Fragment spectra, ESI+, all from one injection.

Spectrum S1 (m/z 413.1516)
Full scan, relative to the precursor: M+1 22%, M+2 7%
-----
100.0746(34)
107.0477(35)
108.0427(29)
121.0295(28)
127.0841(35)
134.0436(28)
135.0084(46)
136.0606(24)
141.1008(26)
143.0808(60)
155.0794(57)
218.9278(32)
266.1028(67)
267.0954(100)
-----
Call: Neutral losses: C6H10O4 to 267.0954. No confident formula. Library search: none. Retention time: 832 s. CE 31.

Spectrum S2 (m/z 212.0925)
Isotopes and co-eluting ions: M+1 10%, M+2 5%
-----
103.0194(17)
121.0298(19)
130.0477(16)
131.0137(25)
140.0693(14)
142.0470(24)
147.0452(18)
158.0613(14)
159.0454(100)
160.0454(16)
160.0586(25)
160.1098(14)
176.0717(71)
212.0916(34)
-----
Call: Neutral losses: 2 H2O to 176.0717, 3 H2O to 158.0613, C3H9NO2 to 121.0298. Ranked ion formulas (unconfirmed): C7H18NO4S+ (score 0.18, explains 38%). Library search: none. Retention time: 835 s. CE 14.5.

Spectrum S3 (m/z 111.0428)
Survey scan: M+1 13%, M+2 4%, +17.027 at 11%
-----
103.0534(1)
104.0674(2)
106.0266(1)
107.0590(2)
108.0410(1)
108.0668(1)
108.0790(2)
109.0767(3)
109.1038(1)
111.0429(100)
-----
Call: Tentative composition C6H7O2+. Possibly formed in the source. Retention time: 837 s. CE 6.

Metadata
Organism: Homo sapiens
Mass spectrometer: Agilent 6550 QTOF
Method: HILIC positive mode
Material: follicular fluid
Sample: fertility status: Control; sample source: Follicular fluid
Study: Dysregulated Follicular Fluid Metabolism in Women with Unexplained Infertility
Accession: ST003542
